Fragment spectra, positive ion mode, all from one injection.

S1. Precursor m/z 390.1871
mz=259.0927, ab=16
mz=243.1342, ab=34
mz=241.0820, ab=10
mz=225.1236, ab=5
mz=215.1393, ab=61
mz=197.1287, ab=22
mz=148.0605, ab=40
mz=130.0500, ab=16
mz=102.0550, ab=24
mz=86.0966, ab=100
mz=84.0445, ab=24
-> Tentatively Leu-Glu-Glu, CC(C)CC(N)C(=O)NC(CCC(=O)O)C(=O)NC(CCC(=O)O)C(=O)O or a related isomer (C16H27N3O8, [M+H]+). Likely class: Polypeptides. Estimated probability 0.52. Observed at 1.0 min.
Structure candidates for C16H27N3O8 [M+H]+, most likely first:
- Leu-Glu-Glu, CC(C)CC(N)C(=O)NC(CCC(=O)O)C(=O)NC(CCC(=O)O)C(=O)O 40%
- Ile-Glu-Glu, CCC(C)C(N)C(=O)NC(CCC(=O)O)C(=O)NC(CCC(=O)O)C(=O)O 6%
- something else 54%

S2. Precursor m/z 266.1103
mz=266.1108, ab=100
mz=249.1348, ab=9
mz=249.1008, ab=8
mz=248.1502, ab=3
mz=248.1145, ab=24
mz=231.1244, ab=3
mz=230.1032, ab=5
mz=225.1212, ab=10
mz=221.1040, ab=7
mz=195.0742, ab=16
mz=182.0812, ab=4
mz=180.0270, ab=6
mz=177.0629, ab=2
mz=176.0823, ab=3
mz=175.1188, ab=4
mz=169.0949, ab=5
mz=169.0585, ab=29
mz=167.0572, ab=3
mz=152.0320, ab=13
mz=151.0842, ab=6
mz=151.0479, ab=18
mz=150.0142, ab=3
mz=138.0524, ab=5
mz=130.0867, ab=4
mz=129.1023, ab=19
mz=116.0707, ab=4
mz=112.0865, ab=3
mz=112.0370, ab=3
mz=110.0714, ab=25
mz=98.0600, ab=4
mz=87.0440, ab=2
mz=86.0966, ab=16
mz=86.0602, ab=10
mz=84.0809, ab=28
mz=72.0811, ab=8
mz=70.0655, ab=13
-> C10H17N3NaO4+; most likely C10H17N3O4 as [M+Na]+. No structure assigned. This ion alone may not settle the call. Estimated probability 0.83. Observed at 0.7 min.

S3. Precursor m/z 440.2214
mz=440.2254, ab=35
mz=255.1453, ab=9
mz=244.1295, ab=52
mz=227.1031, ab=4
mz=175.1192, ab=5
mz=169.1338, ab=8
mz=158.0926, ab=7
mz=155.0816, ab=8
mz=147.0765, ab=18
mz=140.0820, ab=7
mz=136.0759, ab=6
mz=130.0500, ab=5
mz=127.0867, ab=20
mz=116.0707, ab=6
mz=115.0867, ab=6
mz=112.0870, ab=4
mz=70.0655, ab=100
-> Fragments with one fitting formula: 169.1338 C9H17N2O+, 155.0816 C7H11N2O2+, 147.0765 C5H11N2O3+, 127.0867 C6H11N2O+, 70.0655 C4H8N+. Possible markers: 70.0655 (proline immonium). Tentative formulas, best first: C21H34N3O5S+ (92% of fragment height). Top candidate: [M+H]+ of C21H33N3O5S. Observed at 0.9 min.

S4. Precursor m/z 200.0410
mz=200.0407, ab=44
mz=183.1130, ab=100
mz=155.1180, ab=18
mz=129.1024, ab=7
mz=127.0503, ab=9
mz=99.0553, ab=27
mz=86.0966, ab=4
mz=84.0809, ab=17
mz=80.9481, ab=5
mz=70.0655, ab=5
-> Fragments with one fitting formula: 127.0503 C5H7N2O2+. Observed at 0.6 min.

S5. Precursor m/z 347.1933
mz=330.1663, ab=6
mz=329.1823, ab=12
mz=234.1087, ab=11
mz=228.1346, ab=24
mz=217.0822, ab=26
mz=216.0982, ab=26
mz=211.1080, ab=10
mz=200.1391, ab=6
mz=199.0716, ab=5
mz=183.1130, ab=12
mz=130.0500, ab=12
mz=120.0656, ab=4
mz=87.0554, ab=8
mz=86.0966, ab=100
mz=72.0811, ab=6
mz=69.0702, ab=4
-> Precursor loses H2O to 329.1823. Tentatively Ile-Asn-Thr, CCC(C)C(N)C(=O)NC(CC(N)=O)C(=O)NC(C(=O)O)C(C)O or a related isomer (C14H26N4O6, [M+H]+). Likely class: Polypeptides. Estimated probability 0.52. Observed at 0.9 min.
Structure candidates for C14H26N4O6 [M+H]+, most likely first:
- Ile-Asn-Thr, CCC(C)C(N)C(=O)NC(CC(N)=O)C(=O)NC(C(=O)O)C(C)O 42%
- Leu-Asn-Thr, CC(C)CC(N)C(=O)NC(CC(N)=O)C(=O)NC(C(=O)O)C(C)O 7%
- something else 51%

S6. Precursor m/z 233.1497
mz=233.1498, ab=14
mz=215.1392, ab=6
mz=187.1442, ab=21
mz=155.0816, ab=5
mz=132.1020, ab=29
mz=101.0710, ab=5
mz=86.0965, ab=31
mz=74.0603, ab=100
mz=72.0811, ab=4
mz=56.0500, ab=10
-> Precursor loses CH2O2 to 187.1442. C10H21N2O4+; most likely C10H20N2O4 as [M+H]+. No structure assigned. Likely class: Carboxylic acids and derivatives. Estimated probability 0.99. Observed at 0.9 min.
Structure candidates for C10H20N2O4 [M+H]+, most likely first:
- Threonylleucine, CC(C)CC(NC(=O)C(N)C(C)O)C(=O)O 30%
- Thr-Ile, CCC(C)C(NC(=O)C(N)C(C)O)C(=O)O 10%
- something else 60%

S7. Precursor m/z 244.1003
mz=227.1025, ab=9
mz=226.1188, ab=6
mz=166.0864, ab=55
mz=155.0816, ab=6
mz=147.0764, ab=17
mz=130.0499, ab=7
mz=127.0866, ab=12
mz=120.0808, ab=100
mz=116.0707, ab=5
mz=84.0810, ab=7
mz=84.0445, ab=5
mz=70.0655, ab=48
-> Fragments with one fitting formula: 130.0499 C5H8NO3+, 120.0808 C8H10N+, 84.0810 C5H10N+, 70.0655 C4H8N+. Possible markers: 120.0808 (phenylalanine immonium), 70.0655 (proline immonium). Tentative formulas, best first: C11H18NO3S+ (65% of fragment height). Top candidate: [M+H]+ of C11H17NO3S. Observed at 0.8 min.

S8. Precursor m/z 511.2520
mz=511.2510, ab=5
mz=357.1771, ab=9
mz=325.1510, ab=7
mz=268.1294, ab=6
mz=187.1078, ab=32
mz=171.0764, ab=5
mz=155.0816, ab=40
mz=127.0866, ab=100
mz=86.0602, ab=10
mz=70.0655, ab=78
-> Tentatively CC(NC(=O)C1CCCN1C(=O)CNC(=O)C1CC(O)CN1C(=O)C1CCCN1C(=O)CN)C(=O)O or a related isomer (C22H34N6O8, [M+H]+). Likely class: Polypeptides. Estimated probability 0.65. Observed at 0.9 min.
Structure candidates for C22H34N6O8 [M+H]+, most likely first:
- CC(NC(=O)C1CCCN1C(=O)CNC(=O)C1CC(O)CN1C(=O)C1CCCN1C(=O)CN)C(=O)O 65%
- something else 35%

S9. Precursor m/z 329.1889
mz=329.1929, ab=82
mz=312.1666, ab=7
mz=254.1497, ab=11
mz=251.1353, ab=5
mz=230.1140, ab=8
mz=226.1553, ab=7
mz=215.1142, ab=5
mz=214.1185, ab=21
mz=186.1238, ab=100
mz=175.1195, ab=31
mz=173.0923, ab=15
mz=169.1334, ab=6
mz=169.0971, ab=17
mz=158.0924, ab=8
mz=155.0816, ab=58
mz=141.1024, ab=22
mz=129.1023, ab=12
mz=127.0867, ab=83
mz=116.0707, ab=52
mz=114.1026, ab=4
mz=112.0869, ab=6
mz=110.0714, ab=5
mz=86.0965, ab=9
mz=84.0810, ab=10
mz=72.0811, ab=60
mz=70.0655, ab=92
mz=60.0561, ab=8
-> Fragments with one fitting formula: 155.0816 C7H11N2O2+, 127.0867 C6H11N2O+, 116.0707 C5H10NO2+, 72.0811 C4H10N+, 70.0655 C4H8N+. Possible markers: 70.0655 (proline immonium). Observed at 0.7 min.

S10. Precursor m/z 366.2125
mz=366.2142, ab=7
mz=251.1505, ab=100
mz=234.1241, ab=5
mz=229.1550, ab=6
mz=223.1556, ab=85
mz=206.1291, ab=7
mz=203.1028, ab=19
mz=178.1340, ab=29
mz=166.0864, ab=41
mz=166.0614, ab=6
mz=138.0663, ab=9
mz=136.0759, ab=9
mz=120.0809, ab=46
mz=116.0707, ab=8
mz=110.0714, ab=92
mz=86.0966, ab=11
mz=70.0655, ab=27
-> C17H28N5O4+; most likely C17H27N5O4 as [M+H]+. No structure assigned. Likely class: Carboxylic acids and derivatives. Estimated probability 0.99. Observed at 1.0 min.
Structure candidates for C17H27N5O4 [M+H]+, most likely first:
- CCC(C)C(NC(=O)C(N)Cc1cnc[nH]1)C(=O)N1CCCC1C(=O)O 17%
- CC(C)CC(NC(=O)C(N)Cc1cnc[nH]1)C(=O)N1CCCC1C(=O)O 16%
- something else 67%

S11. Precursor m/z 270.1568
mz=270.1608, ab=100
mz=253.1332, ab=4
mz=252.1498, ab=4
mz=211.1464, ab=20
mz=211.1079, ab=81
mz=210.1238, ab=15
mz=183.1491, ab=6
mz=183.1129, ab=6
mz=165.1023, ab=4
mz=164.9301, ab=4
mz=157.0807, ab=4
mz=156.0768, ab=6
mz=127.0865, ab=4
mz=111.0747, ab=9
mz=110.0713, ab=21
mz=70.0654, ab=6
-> Fragments with one fitting formula: 156.0768 C6H10N3O2+, 110.0713 C5H8N3+, 70.0654 C4H8N+. Possible markers: 110.0713 (histidine immonium). Tentative formulas, best first: C11H20N5O3+ (65% of fragment height). Top candidate: [M+H]+ of C11H19N5O3. Observed at 0.7 min.

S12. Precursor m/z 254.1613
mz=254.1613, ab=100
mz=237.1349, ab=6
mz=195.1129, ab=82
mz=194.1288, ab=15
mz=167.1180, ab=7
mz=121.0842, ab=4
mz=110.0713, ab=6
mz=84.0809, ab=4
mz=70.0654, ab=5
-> Tentatively Verpacamide A, NC(N)=NCCCC1NC(=O)C2CCCN2C1=O or a related isomer (C11H19N5O2, [M+H]+). Likely class: Carboxylic acids and derivatives. Estimated probability 0.59. Observed at 0.7 min.
Structure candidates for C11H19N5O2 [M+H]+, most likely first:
- Verpacamide A, NC(N)=NCCCC1NC(=O)C2CCCN2C1=O 59%
- something else 41%

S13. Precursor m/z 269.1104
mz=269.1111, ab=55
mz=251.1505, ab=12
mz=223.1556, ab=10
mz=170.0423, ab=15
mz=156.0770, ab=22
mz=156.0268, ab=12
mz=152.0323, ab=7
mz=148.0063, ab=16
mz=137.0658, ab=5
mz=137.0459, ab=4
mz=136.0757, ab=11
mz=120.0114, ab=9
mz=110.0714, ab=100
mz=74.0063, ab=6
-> The ion is C10H18N2NaO5+. This ion alone may not settle the call. Observed at 0.8 min.

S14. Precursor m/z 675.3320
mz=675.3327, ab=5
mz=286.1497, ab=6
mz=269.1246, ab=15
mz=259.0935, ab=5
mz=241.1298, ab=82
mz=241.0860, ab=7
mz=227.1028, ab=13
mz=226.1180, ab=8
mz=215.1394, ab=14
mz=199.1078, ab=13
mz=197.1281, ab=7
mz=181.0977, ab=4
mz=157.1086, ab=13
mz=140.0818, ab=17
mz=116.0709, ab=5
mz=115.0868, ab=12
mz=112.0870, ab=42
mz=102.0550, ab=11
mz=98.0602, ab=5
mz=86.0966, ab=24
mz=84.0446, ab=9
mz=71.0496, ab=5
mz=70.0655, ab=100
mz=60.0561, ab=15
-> Tentatively CC(C)CC(NC(=O)C(CCC(=O)O)NC(=O)C(N)CCCN=C(N)N)C(=O)NC(CCC(=O)O)C(=O)NC(CCC(=O)O)C(=O)O or a related isomer (C27H46N8O12, [M+H]+). Likely class: Polypeptides. Estimated probability 0.50. Observed at 1.0 min.

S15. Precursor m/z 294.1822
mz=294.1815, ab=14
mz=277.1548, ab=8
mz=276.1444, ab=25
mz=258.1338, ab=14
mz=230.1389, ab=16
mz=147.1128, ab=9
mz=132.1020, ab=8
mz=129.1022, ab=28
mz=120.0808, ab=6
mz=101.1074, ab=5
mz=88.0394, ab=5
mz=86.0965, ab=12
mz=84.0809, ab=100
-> Tentatively Lysylphenylalanine, NCCCCC(N)C(=O)NC(Cc1ccccc1)C(=O)O or a related isomer (C15H23N3O3, [M+H]+). Likely class: Carboxylic acids and derivatives. Estimated probability 0.54. Observed at 0.8 min.
Structure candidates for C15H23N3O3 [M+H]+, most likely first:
- Lysylphenylalanine, NCCCCC(N)C(=O)NC(Cc1ccccc1)C(=O)O 54%
- phenylalanyllysine, NCCCCC(NC(=O)C(N)Cc1ccccc1)C(=O)O 6%
- something else 40%

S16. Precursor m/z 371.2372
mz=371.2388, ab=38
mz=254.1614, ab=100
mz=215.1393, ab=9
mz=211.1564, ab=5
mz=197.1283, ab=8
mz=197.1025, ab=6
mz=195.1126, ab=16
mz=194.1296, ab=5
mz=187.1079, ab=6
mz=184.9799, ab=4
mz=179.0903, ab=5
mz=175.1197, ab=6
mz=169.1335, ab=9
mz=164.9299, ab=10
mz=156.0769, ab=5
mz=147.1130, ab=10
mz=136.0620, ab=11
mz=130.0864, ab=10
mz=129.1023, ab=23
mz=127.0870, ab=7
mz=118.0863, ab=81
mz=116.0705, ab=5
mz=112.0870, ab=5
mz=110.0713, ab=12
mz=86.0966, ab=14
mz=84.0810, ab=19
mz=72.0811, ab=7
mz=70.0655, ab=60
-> Fragments with one fitting formula: 129.1023 C6H13N2O+, 118.0863 C5H12NO2+, 86.0966 C5H12N+, 84.0810 C5H10N+, 70.0655 C4H8N+. Possible markers: 84.0810 (lysine or pipecolate immonium), 70.0655 (proline immonium). Observed at 0.7 min.

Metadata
Organism: Bacteroides thetaiotaomicron
MS platform: Q Exactive
Preparation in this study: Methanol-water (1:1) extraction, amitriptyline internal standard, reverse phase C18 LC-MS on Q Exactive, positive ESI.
Sample: material: culture supernatant; setting: anaerobic; method: C18 reverse phase, positive ESI, Q Exactive; extract: methanol-water (1:1); dose: 100 uL; medium: diluted BHI; treatment: none (BHI only); strain: VPI-5482; time: 24 h
Study: Bacteroides thetaiotaomicron
